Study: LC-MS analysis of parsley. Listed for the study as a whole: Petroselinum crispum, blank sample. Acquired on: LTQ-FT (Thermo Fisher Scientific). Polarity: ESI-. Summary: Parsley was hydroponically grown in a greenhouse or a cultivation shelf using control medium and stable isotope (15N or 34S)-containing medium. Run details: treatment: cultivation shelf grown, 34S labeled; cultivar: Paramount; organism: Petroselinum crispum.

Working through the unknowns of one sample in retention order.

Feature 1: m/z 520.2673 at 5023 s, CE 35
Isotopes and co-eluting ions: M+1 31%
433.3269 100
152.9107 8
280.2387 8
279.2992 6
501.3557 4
Tentative composition C24H43NO9P-. A better scan would help confirm this. Much of the strong signal is not assigned to this ion.

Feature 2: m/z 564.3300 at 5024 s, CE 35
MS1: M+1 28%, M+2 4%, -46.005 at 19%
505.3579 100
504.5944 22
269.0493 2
Tentative composition C27H51NO9P-. A better scan would help confirm this.

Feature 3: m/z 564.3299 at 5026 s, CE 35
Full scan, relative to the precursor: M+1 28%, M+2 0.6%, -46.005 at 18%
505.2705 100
Tentative composition C27H51NO9P-. A better scan would help confirm this. Much of the strong signal is not assigned to this ion.

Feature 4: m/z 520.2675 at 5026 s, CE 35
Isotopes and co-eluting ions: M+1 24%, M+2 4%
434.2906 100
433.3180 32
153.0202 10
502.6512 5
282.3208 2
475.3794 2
Tentative composition C24H43NO9P-. A better scan would help confirm this.

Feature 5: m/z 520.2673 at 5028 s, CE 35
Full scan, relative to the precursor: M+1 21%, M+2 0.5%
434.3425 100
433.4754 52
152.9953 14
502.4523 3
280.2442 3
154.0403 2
Tentative composition C24H43NO9P-. Much of the strong signal is not assigned to this ion.

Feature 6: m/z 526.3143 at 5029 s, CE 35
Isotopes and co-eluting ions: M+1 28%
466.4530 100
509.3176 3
Tentative composition C24H49NO9P-. A better scan would help confirm this. Much of the strong signal is not assigned to this ion.

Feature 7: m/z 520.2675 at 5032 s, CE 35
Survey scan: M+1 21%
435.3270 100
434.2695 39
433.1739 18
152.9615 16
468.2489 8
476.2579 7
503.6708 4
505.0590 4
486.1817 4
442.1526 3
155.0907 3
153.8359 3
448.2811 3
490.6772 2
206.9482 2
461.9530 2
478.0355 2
Tentative composition C24H43NO9P-. A better scan would help confirm this. Much of the strong signal is not assigned to this ion.

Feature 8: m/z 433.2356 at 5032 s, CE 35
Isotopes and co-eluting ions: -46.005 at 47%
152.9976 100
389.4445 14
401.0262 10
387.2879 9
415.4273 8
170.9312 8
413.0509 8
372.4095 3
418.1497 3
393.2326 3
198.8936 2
Tentative composition C21H38O7P-. Much of the strong signal is not assigned to this ion.

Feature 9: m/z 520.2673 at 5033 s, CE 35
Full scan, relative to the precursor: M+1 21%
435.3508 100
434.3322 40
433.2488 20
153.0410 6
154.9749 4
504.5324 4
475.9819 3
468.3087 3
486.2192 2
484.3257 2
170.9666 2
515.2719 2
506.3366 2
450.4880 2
Tentative composition C24H43NO9P-. A better scan would help confirm this. Much of the strong signal is not assigned to this ion.

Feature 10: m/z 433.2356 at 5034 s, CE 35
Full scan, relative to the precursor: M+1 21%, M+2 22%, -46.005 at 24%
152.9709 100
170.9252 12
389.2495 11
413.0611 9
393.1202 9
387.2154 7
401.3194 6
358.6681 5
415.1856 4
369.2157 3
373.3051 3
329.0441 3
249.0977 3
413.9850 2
Tentative composition C21H38O7P-. A better scan would help confirm this. Much of the strong signal is not assigned to this ion.

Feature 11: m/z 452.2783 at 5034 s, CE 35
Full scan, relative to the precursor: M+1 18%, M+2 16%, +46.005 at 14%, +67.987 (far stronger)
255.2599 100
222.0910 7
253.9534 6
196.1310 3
Tentative composition C21H43NO7P-. A better scan would help confirm this. Much of the strong signal is not assigned to this ion.

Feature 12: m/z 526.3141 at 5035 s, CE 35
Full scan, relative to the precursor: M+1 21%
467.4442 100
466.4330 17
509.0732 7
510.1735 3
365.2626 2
Tentative composition C24H49NO9P-. Much of the strong signal is not assigned to this ion.

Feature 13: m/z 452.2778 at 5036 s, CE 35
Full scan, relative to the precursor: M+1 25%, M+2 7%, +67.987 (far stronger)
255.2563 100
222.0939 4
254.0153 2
Tentatively the lipid LPE 16:0 (C21H44NO7P, [M-H]-). A better scan would help confirm this. Estimated probability 0.61.

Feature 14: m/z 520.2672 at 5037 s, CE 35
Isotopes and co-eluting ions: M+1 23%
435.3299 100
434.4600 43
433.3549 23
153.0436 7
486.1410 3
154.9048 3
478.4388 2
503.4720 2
Composition C24H43NO9P-; not identified further. A better scan would help confirm this. Much of the strong signal is not assigned to this ion.

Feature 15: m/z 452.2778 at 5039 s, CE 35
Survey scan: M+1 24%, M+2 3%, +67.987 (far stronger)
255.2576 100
Tentative composition C21H43NO7P-. A better scan would help confirm this. Estimated probability 0.79.

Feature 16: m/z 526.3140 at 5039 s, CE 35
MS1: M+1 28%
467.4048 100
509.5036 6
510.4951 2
Tentative composition C24H49NO9P-. A better scan would help confirm this. Much of the strong signal is not assigned to this ion.
